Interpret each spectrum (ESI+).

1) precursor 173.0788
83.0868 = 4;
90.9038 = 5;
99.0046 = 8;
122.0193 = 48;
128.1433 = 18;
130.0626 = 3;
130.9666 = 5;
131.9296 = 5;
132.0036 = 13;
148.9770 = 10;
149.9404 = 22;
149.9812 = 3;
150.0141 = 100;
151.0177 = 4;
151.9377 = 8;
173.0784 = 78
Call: Tentative composition C6H14NaO4+. This spectrum alone may not be enough to confirm it. Some main peaks are unassigned, so the spectrum may be mixed. Elutes at 3.2 min.

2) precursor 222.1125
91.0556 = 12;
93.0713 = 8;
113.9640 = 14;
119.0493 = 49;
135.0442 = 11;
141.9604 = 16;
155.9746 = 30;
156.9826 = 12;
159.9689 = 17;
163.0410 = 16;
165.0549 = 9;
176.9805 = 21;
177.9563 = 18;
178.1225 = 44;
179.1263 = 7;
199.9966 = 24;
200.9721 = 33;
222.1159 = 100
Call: Losses from the precursor: CO2 to 178.1225, C5H7NO3 to 93.0713. Elutes at 3.1 min.

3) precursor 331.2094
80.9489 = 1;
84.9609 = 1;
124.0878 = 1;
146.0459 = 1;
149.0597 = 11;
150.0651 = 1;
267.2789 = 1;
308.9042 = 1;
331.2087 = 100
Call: Composition C15H32NaO6+; not identified further. Another ion of the same compound would help confirm this. Elutes at 2.8 min.

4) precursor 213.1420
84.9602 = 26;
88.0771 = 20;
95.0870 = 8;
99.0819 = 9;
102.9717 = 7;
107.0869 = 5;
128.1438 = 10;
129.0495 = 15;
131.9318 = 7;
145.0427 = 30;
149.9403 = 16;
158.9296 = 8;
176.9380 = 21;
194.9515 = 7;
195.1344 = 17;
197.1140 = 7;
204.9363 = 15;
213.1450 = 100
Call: Fragments with one fitting formula: 128.1438 C8H18N+. Elutes at 3.0 min.

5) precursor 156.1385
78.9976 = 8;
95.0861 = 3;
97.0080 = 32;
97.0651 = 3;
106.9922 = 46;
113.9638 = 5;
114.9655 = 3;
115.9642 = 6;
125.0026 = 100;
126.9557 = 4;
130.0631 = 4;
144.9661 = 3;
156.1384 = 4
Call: Tentative composition C9H18NO+. Possibly formed in the source. Some main peaks are unassigned, so the spectrum may be mixed. Elutes at 2.8 min.

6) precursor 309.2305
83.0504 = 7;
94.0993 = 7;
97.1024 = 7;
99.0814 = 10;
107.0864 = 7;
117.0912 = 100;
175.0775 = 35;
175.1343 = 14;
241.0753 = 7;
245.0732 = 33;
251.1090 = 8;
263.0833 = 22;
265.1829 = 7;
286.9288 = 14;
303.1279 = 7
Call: Fragments with one fitting formula: 107.0864 C8H11+, 99.0814 C6H11O+, 97.1024 C7H13+, 83.0504 C5H7O+. Elutes at 2.8 min.

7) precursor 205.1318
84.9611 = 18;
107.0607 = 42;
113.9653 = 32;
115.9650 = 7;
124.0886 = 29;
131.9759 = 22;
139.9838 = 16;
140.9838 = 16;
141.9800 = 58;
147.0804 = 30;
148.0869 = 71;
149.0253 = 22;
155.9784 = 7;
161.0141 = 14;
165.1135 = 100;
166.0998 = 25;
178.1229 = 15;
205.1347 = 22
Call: Fragments with one fitting formula: 148.0869 C8H10N3+. Elutes at 3.0 min.

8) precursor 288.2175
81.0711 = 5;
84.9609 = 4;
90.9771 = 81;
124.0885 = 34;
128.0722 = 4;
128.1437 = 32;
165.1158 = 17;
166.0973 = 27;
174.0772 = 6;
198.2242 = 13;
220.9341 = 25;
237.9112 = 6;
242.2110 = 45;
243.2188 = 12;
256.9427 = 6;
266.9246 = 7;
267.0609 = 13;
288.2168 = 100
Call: Fragments with one fitting formula: 128.1437 C8H18N+. Elutes at 3.0 min.

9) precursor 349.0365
90.9776 = 40;
96.0336 = 10;
115.0383 = 14;
149.0606 = 12 = C9H9O2+;
173.0714 = 19 = C10H9N2O+;
347.0104 = 13;
349.0368 = 100 = C12H14KN4O4S+ (precursor)
Call: Composition C12H14KN4O4S+; not identified further. Likely class: Benzene and substituted derivatives. Another ion of the same compound would help confirm this. Elutes at 3.1 min.

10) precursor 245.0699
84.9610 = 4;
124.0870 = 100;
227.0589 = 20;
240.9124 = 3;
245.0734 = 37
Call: Ranked ion formulas (unconfirmed): C8H13N4O3S+ 0.30. Losses from the precursor: H2O to 227.0589. Fragments with one fitting formula: 124.0870 C6H10N3+. Elutes at 2.8 min.

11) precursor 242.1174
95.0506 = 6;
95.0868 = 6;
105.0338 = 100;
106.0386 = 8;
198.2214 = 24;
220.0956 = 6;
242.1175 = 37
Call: Ranked ion formulas (unconfirmed): C15H16NO2+ 0.66. If right, neutral C15H15NO2, [M+H]+. Elutes at 3.1 min.

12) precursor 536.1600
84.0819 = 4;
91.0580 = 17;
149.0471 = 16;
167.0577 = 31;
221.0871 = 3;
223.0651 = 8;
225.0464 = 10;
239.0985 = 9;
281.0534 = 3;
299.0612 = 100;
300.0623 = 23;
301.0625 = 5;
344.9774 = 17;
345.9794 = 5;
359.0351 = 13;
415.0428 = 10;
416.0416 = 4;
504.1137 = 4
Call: Likely siloxane background ion. Elutes at 3.1 min.

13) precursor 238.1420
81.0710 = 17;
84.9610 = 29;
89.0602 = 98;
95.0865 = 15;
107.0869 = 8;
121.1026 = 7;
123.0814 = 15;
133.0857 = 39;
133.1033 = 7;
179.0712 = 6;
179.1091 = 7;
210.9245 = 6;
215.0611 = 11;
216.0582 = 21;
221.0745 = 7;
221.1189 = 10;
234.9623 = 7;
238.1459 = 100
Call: Fragments with one fitting formula: 95.0865 C7H11+, 89.0602 C4H9O2+, 81.0710 C6H9+. Elutes at 3.0 min.

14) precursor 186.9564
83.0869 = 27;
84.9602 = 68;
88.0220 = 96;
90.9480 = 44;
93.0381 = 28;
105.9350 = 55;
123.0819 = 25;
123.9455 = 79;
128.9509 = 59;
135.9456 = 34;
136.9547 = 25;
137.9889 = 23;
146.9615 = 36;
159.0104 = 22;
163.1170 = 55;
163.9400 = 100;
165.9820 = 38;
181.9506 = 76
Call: Likely inorganic or metal-containing ion. Elutes at 2.9 min.

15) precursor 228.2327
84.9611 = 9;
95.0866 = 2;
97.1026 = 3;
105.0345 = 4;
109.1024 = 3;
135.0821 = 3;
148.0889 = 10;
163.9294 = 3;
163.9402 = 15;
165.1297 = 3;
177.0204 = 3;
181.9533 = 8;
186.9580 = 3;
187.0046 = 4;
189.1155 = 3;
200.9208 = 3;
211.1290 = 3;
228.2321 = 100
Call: Tentative composition C14H30NO+. This spectrum alone may not be enough to confirm it. Elutes at 3.1 min.

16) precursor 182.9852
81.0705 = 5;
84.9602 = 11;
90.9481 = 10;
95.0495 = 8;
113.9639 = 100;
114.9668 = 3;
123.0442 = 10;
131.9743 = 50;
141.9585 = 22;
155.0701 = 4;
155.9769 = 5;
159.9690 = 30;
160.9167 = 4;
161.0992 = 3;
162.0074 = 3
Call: Likely inorganic or metal-containing ion. Elutes at 3.2 min.

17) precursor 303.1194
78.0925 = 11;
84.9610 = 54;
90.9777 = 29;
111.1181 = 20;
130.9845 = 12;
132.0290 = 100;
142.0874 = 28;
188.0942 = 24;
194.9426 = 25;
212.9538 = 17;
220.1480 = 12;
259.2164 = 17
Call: Fragments with one fitting formula: 142.0874 C7H12NO2+, 111.1181 C8H15+. Elutes at 3.1 min.

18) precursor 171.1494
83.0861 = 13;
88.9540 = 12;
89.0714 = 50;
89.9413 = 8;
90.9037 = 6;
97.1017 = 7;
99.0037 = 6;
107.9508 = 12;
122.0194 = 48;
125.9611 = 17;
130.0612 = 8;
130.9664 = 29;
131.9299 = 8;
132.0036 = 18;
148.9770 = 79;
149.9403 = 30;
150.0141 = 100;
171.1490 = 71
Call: Tentative composition C9H19N2O+. This spectrum alone may not be enough to confirm it. Some main peaks are unassigned, so the spectrum may be mixed. Elutes at 3.1 min.

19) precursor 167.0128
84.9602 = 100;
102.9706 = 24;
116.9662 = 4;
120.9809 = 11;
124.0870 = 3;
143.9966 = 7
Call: Likely inorganic or metal-containing ion. Elutes at 3.2 min.

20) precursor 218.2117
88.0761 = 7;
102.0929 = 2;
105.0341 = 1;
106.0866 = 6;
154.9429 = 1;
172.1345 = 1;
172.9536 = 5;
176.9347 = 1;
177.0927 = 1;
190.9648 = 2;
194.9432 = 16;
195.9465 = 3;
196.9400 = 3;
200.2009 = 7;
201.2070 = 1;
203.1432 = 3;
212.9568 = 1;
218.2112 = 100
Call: Composition C12H28NO2+; not identified further. Elutes at 2.8 min.

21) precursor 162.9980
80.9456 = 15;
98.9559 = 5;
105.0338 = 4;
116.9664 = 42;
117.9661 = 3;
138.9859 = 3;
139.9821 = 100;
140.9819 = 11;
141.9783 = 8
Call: Likely inorganic or metal-containing ion. Elutes at 3.2 min.

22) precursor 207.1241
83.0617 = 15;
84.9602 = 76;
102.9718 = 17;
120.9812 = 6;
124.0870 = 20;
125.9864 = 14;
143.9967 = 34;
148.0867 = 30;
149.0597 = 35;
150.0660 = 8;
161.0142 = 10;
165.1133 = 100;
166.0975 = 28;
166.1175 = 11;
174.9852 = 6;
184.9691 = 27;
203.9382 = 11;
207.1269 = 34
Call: Tentative composition C10H15N4O+. This spectrum alone may not be enough to confirm it. Elutes at 2.8 min.

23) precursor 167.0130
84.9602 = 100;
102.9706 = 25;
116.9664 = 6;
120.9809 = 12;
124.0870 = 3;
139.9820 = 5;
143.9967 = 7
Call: Likely inorganic or metal-containing ion. Elutes at 2.8 min.

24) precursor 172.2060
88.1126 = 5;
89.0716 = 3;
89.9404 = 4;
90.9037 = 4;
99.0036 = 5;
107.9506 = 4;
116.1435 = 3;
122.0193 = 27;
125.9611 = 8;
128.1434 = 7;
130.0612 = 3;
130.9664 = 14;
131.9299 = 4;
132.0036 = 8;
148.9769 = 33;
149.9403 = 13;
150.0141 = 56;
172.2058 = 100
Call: Tentative composition C11H26N+. Some main peaks are unassigned, so the spectrum may be mixed. Elutes at 2.9 min.

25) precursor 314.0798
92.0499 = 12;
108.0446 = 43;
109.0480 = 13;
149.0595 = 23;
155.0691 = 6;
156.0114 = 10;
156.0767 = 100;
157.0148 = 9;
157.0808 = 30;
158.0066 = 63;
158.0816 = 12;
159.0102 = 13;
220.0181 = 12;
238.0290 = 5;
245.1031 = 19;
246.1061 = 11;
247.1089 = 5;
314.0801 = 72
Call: Ranked ion formulas (unconfirmed): C12H16N3O5S+ 0.49. Fragments with one fitting formula: 156.0767 C6H10N3O2+, 92.0499 C6H6N+. Elutes at 3.1 min.

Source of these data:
MS platform: Q Exactive
This injection: run type: blank
Project: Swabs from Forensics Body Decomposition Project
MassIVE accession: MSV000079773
